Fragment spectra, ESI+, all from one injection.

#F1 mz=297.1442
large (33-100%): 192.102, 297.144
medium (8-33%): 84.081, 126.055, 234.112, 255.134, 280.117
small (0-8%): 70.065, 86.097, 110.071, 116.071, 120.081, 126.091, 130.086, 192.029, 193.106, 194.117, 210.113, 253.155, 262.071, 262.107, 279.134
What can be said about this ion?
C14H21N2O5+; most likely C14H20N2O5 as [M+H]+. No structure assigned. Class: Carboxylic acids and derivatives. A better scan would help confirm this. Estimated probability 0.80. Retention time: 0.6 min.
Possible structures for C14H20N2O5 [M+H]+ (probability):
CC(=O)NC(CCCCn1cc(O)c(=O)cc1C)C(=O)O (in silico), p=6%
CC(=O)NC(CCCCn1ccc(=O)c(O)c1C)C(=O)O (in silico), p=4%
CC(=O)NC(CCCCNCC(=O)c1ccco1)C(=O)O (in silico), p=3%
not listed, p=87%
Peaks:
70.065: C4H8N+
84.081: C5H10N+
86.097: C5H12N+
116.071: C5H10NO2+
120.081: C8H10N+
126.055: C6H8NO2+
126.091: C7H12NO+
130.086: C6H12NO2+
192.102: C11H14NO2+
194.117: C11H16NO2+
210.113: C11H16NO3+ loss of C3H5NO2
234.112: C13H16NO3+ loss of CH5NO2
253.155: C13H21N2O3+ loss of CO2
255.134: C12H19N2O4+ loss of C2H2O
262.107: C14H16NO4+ loss of H2O + NH3
279.134: C14H19N2O4+ loss of H2O
280.117: C14H18NO5+ loss of NH3
297.144: C14H21N2O5+ (precursor)

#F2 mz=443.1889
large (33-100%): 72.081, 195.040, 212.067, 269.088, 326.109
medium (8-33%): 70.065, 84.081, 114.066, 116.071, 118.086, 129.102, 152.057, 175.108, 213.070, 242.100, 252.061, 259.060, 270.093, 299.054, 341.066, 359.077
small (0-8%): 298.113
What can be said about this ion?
C17H27N6O8+; most likely C17H26N6O8 as [M+H]+. No structure assigned. Estimated probability 0.87. Retention time: 0.6 min.
Peaks:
70.065: C4H8N+
72.081: C4H10N+
84.081: C5H10N+
114.066: C4H8N3O+
116.071: C5H10NO2+
118.086: C5H12NO2+
129.102: C6H13N2O+
152.057: C5H6N5O+
175.108: C7H15N2O3+
212.067: C8H10N3O4+
252.061: C10H10N3O5+
269.088: C10H13N4O5+
298.113: C11H16N5O5+
299.054: C14H9N3O5+•
326.109: C12H16N5O6+

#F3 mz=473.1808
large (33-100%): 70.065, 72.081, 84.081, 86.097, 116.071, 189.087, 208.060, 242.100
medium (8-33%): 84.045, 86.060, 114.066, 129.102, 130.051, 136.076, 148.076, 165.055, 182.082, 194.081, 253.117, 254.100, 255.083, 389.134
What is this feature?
Small ions: 130.051 C5H8NO3+, 116.071 C5H10NO2+, 86.097 C5H12N+, 86.060 C4H8NO+, 84.081 C5H10N+, 84.045 C4H6NO+, 72.081 C4H10N+, 70.065 C4H8N+. No formula scored well. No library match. Retention time: 0.6 min.

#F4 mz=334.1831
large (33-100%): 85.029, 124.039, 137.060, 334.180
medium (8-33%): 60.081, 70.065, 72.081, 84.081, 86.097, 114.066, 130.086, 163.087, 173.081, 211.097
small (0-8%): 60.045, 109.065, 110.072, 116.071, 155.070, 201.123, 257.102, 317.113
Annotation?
Small ions: 116.071 C5H10NO2+, 86.097 C5H12N+, 85.029 C4H5O2+, 84.081 C5H10N+, 72.081 C4H10N+, 70.065 C4H8N+, 60.081 C3H10N+, 60.045 C2H6NO+. No formula scored well. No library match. Retention time: 0.6 min.

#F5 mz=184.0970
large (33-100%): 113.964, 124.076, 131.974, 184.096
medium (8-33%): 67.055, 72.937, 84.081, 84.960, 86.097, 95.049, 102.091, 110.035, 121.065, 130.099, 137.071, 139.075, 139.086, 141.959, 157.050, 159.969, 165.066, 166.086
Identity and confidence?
Ion formula C9H14NO3+; adduct and structure open. Retention time: 0.6 min.

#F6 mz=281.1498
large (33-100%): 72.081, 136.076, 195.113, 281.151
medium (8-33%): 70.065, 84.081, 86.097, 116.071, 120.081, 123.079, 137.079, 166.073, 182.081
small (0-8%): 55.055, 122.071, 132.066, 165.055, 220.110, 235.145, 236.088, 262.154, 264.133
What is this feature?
[M+H]+ of C14H20N2O4; probably Val-Tyr, CC(C)C(N)C(=O)NC(Cc1ccc(O)cc1)C(=O)O or a near isomer. Estimated probability 0.70. Retention time: 0.7 min.
Possible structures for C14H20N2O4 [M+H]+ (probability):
Val-Tyr, CC(C)C(N)C(=O)NC(Cc1ccc(O)cc1)C(=O)O, p=70%
not listed, p=30%
Peaks:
55.055: C4H7+
70.065: C4H8N+
72.081: C4H10N+
84.081: C5H10N+
86.097: C5H12N+
116.071: C5H10NO2+
120.081: C8H10N+
123.079: C8H11O+
132.066: C5H10NO3+
136.076: C8H10NO+
165.055: C9H9O3+
166.073: C8H10N2O2+•
182.081: C9H12NO3+ loss of C5H9NO
195.113: C10H15N2O2+ loss of C4H6O2
235.145: C13H19N2O2+ loss of CH2O2
281.151: C14H21N2O4+ (precursor)

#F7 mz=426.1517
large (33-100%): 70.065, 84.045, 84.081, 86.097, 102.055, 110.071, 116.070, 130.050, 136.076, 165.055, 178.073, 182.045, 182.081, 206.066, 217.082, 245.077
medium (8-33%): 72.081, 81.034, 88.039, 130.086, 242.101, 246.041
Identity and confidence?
C18H24N3O9+; most likely C18H23N3O9 as [M+H]+. No structure assigned. A better scan would help confirm this. Estimated probability 0.79. Retention time: 0.7 min.
Possible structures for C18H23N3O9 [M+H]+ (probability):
Asp-Glu-Tyr, NC(CC(=O)O)C(=O)NC(CCC(=O)O)C(=O)NC(Cc1ccc(O)cc1)C(=O)O, p=42%
not listed, p=58%
Peaks:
70.065: C4H8N+
72.081: C4H10N+
81.034: C5H5O+
84.045: C4H6NO+
84.081: C5H10N+
86.097: C5H12N+
88.039: C3H6NO2+
102.055: C4H8NO2+
110.071: C5H8N3+
116.070: C5H10NO2+
130.050: C5H8NO3+
130.086: C6H12NO2+
136.076: C8H10NO+
165.055: C9H9O3+
178.073: C9H10N2O2+•
182.045: C8H8NO4+
182.081: C9H12NO3+
206.066: C7H12NO6+
217.082: C8H13N2O5+
242.101: C11H16NO5+
245.077: C9H13N2O6+
246.041: C12H8NO5+

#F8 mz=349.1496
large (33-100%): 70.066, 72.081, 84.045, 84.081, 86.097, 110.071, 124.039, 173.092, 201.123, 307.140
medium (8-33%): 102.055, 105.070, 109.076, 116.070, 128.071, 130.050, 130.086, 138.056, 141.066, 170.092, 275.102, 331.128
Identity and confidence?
Neutral losses: C2H2O to 307.140. Small ions: 141.066 C6H9N2O2+, 130.050 C5H8NO3+, 116.070 C5H10NO2+, 109.076 C6H9N2+, 105.070 C8H9+, 102.055 C4H8NO2+, 86.097 C5H12N+, 84.081 C5H10N+, 84.045 C4H6NO+, 72.081 C4H10N+, 70.066 C4H8N+. Ranked ion formulas (unconfirmed): C16H21N4O5+ (score 0.09, explains 96%). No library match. Retention time: 0.7 min.

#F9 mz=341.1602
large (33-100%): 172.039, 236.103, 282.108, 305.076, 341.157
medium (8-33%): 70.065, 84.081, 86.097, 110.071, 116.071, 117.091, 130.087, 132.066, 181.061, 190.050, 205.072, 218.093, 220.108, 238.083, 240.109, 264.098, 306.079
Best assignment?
Small ions: 132.066 C5H10NO3+, 116.071 C5H10NO2+, 86.097 C5H12N+, 84.081 C5H10N+, 70.065 C4H8N+. No formula scored well. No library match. Retention time: 0.7 min.

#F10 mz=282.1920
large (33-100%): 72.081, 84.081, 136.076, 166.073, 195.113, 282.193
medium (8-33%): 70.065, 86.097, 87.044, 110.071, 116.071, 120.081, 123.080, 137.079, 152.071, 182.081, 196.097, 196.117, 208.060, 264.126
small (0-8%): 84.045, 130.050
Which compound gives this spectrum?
Small ions: 120.081 C8H10N+, 86.097 C5H12N+, 84.081 C5H10N+, 72.081 C4H10N+, 70.065 C4H8N+. No formula scored well. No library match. Retention time: 0.7 min.

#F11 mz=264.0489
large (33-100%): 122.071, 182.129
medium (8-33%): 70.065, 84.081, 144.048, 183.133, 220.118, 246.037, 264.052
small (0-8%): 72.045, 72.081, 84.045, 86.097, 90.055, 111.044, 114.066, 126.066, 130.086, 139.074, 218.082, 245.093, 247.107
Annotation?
Best ion formula, uncertain: C10H11NNaO6+. Retention time: 0.7 min.

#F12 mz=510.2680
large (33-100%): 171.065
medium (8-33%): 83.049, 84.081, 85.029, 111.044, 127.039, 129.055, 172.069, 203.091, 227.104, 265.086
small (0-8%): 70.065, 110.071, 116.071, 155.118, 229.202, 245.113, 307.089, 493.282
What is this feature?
Small ions: 85.029 C4H5O2+, 84.081 C5H10N+, 70.065 C4H8N+. No formula scored well. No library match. Retention time: 0.7 min.

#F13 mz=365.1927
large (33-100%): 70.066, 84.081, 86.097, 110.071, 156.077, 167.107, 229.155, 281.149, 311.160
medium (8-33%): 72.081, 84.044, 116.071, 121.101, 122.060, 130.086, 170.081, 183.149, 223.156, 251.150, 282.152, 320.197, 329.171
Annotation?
C15H29N2O8+; most likely C15H28N2O8 as [M+H]+. No structure assigned. A better scan would help confirm this. Estimated probability 0.74. Retention time: 0.7 min.
Peaks:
70.066: C4H8N+
72.081: C4H10N+
84.044: C4H6NO+
84.081: C5H10N+
86.097: C5H12N+
116.071: C5H10NO2+
122.060: C7H8NO+
130.086: C6H12NO2+
167.107: C10H15O2+
170.081: C8H12NO3+
183.149: C10H19N2O+
223.156: C10H23O5+
229.155: C11H21N2O3+
251.150: C11H23O6+
281.149: C14H21N2O4+ loss of CH8O4
311.160: C15H23N2O5+ loss of 3 H2O
329.171: C15H25N2O6+ loss of 2 H2O

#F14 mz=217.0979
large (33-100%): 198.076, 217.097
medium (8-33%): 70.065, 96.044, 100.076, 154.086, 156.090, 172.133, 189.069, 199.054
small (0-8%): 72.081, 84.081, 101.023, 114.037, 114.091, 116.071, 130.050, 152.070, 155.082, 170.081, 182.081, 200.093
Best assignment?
Small ions: 84.081 C5H10N+, 70.065 C4H8N+. No formula scored well. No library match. Retention time: 0.7 min.

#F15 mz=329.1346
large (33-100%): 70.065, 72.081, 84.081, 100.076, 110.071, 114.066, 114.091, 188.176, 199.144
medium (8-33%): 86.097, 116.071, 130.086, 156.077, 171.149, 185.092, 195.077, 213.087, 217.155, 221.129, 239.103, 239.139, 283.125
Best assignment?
Ranked ion formulas (unconfirmed): C14H21N2O7+ (score 0.67, explains 91%). If right, neutral C14H20N2O7, [M+H]+. If C14H21N2O7+: fragment formulas: 239.139 C12H19N2O3+, 239.103 C11H15N2O4+, 221.129 C12H17N2O2+, 213.087 C9H13N2O4+, 199.144 C10H19N2O2+, 195.077 C9H11N2O3+, 185.092 C8H13N2O3+, 130.086 C6H12NO2+, 114.091 C6H12NO+, 100.076 C5H10NO+, 86.097 C5H12N+, 84.081 C5H10N+, 72.081 C4H10N+, 70.065 C4H8N+. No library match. Retention time: 0.7 min.

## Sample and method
Source: Mus musculus
MS platform: Q Exactive
Preparation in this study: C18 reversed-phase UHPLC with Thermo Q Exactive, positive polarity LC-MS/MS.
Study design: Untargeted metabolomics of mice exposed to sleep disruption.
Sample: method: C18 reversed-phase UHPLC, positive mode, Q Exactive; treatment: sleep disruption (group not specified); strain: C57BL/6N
Data set: ONR MouseStudy
Repository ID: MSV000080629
